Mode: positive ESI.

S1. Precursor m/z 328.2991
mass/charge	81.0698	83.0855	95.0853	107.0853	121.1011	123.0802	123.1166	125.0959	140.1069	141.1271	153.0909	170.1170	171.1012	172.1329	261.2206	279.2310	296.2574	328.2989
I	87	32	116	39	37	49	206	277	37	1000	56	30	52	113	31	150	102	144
Small ions: 125.0959 C8H13O+, 123.1166 C9H15+, 95.0853 C7H11+, 81.0698 C6H9+. Retention 609 s.

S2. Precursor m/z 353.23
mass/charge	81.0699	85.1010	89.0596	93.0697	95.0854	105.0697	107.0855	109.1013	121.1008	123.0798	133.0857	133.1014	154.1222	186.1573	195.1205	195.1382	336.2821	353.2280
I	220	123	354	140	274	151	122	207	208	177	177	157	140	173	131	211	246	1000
Small ions: 154.1222 C9H16NO+, 123.0798 C8H11O+, 121.1008 C9H13+, 109.1013 C8H13+, 107.0855 C8H11+, 105.0697 C8H9+, 95.0854 C7H11+, 93.0697 C7H9+, 89.0596 C4H9O2+, 85.1010 C6H13+, 81.0699 C6H9+. Often a marker: 89.0596 (polyethylene glycol unit); isomers are possible. Retention 621 s.

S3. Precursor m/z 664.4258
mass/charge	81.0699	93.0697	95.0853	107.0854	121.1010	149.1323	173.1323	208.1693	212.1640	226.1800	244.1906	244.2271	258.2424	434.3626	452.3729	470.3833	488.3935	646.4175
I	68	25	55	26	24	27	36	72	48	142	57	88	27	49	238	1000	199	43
Small ions: 95.0853 C7H11+, 81.0699 C6H9+. Retention 592 s.

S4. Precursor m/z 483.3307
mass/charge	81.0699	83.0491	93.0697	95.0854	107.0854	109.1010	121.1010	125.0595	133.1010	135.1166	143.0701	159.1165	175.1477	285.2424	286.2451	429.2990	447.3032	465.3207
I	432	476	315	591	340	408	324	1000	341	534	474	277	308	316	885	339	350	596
Small ions: 159.1165 C12H15+, 143.0701 C7H11O3+, 135.1166 C10H15+, 125.0595 C7H9O2+, 121.1010 C9H13+, 109.1010 C8H13+, 107.0854 C8H11+, 95.0854 C7H11+, 93.0697 C7H9+, 83.0491 C5H7O+, 81.0699 C6H9+. Retention 602 s.

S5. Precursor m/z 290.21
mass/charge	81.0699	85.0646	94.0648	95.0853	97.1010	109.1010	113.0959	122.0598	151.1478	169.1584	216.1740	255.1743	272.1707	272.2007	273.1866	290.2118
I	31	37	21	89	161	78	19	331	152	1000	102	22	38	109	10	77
Small ions: 169.1584 C11H21O+, 151.1478 C11H19+, 122.0598 C7H8NO+, 109.1010 C8H13+, 97.1010 C7H13+, 95.0853 C7H11+. Retention 597 s.

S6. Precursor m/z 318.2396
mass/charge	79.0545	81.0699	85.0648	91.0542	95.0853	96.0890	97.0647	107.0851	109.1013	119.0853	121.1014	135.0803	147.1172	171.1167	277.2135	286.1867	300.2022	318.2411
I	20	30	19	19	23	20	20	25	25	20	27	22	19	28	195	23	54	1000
Small ions: 121.1014 C9H13+, 109.1013 C8H13+, 107.0851 C8H11+, 97.0647 C6H9O+, 95.0853 C7H11+, 91.0542 C7H7+, 85.0648 C5H9O+, 81.0699 C6H9+, 79.0545 C6H7+. Retention 619 s.

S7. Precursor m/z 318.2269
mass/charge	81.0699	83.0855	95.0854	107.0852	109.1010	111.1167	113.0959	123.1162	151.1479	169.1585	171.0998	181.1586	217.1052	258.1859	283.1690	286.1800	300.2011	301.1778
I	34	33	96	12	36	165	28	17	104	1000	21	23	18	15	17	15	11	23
Small ions: 169.1585 C11H21O+, 151.1479 C11H19+, 111.1167 C8H15+, 95.0854 C7H11+. Retention 593 s.

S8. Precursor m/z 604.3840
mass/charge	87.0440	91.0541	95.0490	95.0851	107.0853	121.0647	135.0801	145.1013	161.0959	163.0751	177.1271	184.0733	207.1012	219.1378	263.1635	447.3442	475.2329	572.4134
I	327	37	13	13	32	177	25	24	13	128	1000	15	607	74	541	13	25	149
Small ions: 121.0647 C8H9O+, 87.0440 C4H7O2+. Retention 596 s.

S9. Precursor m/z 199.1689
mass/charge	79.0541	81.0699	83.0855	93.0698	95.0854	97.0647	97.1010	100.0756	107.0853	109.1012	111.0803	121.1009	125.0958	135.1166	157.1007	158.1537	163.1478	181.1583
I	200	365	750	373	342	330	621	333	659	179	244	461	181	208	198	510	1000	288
Small ions: 158.1537 C9H20NO+, 125.0958 C8H13O+, 111.0803 C7H11O+, 109.1012 C8H13+, 97.1010 C7H13+, 97.0647 C6H9O+, 95.0854 C7H11+, 83.0855 C6H11+, 81.0699 C6H9+. Retention 609 s.

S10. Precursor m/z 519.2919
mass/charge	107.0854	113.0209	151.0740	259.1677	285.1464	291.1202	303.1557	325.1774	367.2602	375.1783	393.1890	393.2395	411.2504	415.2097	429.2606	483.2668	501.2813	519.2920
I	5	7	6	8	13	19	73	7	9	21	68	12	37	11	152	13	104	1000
Unassigned. Retention 617 s.

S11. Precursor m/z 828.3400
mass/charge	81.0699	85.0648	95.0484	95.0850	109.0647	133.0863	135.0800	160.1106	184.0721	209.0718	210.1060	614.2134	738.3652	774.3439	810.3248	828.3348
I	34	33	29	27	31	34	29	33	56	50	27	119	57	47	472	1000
Small ions: 135.0800 C9H11O+, 109.0647 C7H9O+, 95.0850 C7H11+, 85.0648 C5H9O+, 81.0699 C6H9+. Retention 603 s.

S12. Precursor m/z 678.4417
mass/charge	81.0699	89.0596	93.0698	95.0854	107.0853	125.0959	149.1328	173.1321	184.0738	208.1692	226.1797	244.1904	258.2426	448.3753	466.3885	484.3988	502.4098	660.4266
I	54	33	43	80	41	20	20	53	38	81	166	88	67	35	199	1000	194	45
Small ions: 173.1321 C13H17+, 95.0854 C7H11+, 81.0699 C6H9+. Retention 601 s.

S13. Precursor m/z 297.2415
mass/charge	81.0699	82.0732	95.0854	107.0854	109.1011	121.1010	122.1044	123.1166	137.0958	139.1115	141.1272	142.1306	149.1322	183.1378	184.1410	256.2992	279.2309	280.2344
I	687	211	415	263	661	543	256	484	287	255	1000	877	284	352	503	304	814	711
Small ions: 149.1322 C11H17+, 141.1272 C9H17O+, 139.1115 C9H15O+, 137.0958 C9H13O+, 123.1166 C9H15+, 121.1010 C9H13+, 109.1011 C8H13+, 107.0854 C8H11+, 95.0854 C7H11+, 81.0699 C6H9+. Retention 614 s.

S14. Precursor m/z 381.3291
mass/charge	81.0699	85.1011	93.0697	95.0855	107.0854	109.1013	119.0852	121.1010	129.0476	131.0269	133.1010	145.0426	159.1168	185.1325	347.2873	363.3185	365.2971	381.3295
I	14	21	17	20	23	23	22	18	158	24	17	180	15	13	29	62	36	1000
Small ions: 159.1168 C12H15+, 121.1010 C9H13+, 119.0852 C9H11+, 109.1013 C8H13+, 107.0854 C8H11+, 95.0855 C7H11+, 93.0697 C7H9+, 85.1011 C6H13+, 81.0699 C6H9+. Retention 592 s.

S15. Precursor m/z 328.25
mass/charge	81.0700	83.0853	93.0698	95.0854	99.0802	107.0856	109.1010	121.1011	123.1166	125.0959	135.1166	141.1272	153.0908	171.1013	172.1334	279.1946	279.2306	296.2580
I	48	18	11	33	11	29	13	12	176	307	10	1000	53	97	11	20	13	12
Small ions: 153.0908 C9H13O2+, 125.0959 C8H13O+, 123.1166 C9H15+. Retention 611 s.

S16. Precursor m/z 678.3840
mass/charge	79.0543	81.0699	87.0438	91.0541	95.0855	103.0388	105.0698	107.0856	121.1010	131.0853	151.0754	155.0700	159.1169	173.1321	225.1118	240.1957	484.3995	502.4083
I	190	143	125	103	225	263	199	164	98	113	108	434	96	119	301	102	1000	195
Small ions: 173.1321 C13H17+, 159.1169 C12H15+, 155.0700 C8H11O3+, 151.0754 C9H11O2+, 131.0853 C10H11+, 121.1010 C9H13+, 107.0856 C8H11+, 105.0698 C8H9+, 103.0388 C4H7O3+, 95.0855 C7H11+, 91.0541 C7H7+, 87.0438 C4H7O2+, 81.0699 C6H9+, 79.0543 C6H7+. Retention 620 s.

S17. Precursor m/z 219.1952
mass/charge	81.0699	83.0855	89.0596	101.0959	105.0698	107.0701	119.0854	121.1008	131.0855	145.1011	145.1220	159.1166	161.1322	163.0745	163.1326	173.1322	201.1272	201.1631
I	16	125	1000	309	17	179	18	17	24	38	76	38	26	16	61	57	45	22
Small ions: 163.1326 C8H19O3+, 145.1220 C8H17O2+, 107.0701 C4H11O3+, 101.0959 C6H13O+, 89.0596 C4H9O2+. Often a marker: 89.0596 (polyethylene glycol unit); isomers are possible. Retention 594 s.

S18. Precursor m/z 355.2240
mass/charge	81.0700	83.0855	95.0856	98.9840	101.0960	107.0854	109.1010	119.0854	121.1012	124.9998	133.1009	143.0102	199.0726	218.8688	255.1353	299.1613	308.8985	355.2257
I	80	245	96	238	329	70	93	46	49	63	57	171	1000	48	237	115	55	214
Small ions: 109.1010 C8H13+, 107.0854 C8H11+, 101.0960 C6H13O+, 95.0856 C7H11+, 83.0855 C6H11+, 81.0700 C6H9+. Retention 620 s.

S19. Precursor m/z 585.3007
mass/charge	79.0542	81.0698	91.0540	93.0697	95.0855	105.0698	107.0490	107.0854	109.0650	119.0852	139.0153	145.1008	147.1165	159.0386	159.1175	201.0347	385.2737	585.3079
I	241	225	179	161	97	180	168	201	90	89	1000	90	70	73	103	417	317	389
Small ions: 147.1165 C11H15+, 119.0852 C9H11+, 109.0650 C7H9O+, 107.0854 C8H11+, 107.0490 C7H7O+, 105.0698 C8H9+, 95.0855 C7H11+, 93.0697 C7H9+, 91.0540 C7H7+, 81.0698 C6H9+, 79.0542 C6H7+. Often a marker: 91.0540 (benzyl or tropylium); isomers are possible. Retention 597 s.

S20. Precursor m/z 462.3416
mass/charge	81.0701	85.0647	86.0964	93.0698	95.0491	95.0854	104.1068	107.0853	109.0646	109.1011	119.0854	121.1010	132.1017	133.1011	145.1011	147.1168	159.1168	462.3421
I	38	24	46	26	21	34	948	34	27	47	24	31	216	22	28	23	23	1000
Small ions: 132.1017 C6H14NO2+, 104.1068 C5H14NO+. Often a marker: 104.1068 (choline); isomers are possible. Retention 599 s.

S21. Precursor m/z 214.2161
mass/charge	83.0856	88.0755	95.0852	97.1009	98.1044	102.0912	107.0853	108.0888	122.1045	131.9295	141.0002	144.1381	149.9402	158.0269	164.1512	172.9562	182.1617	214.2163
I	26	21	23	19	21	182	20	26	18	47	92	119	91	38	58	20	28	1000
Small ions: 144.1381 C8H18NO+, 102.0912 C5H12NO+, 97.1009 C7H13+, 88.0755 C4H10NO+, 83.0856 C6H11+. Retention 599 s.

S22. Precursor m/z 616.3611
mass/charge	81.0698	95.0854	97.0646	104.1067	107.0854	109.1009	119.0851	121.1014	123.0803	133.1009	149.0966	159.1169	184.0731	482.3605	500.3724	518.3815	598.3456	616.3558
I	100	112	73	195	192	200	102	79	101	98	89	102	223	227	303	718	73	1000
Small ions: 159.1169 C12H15+, 123.0803 C8H11O+, 121.1014 C9H13+, 119.0851 C9H11+, 109.1009 C8H13+, 107.0854 C8H11+, 104.1067 C5H14NO+, 97.0646 C6H9O+, 95.0854 C7H11+, 81.0698 C6H9+. Often a marker: 104.1067 (choline); isomers are possible. Retention 600 s.

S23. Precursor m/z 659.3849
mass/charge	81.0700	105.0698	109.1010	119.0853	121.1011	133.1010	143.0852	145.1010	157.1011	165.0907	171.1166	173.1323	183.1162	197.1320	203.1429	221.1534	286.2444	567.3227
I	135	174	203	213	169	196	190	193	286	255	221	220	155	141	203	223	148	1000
Small ions: 173.1323 C13H17+, 171.1166 C13H15+, 157.1011 C12H13+, 143.0852 C11H11+, 121.1011 C9H13+, 119.0853 C9H11+, 109.1010 C8H13+, 105.0698 C8H9+, 81.0700 C6H9+. Retention 606 s.

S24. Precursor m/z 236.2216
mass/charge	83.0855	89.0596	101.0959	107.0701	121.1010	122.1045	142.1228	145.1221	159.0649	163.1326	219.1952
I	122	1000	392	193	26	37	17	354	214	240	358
Small ions: 163.1326 C8H19O3+, 107.0701 C4H11O3+. Retention 594 s.

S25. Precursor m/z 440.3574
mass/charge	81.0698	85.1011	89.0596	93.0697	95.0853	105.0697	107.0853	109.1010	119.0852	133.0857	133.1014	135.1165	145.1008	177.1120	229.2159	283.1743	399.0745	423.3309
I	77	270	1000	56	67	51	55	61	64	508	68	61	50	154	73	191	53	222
Small ions: 135.1165 C10H15+, 119.0852 C9H11+, 109.1010 C8H13+, 107.0853 C8H11+, 105.0697 C8H9+, 95.0853 C7H11+, 93.0697 C7H9+, 89.0596 C4H9O2+, 85.1011 C6H13+, 81.0698 C6H9+. Often a marker: 89.0596 (polyethylene glycol unit); isomers are possible. Retention 619 s.
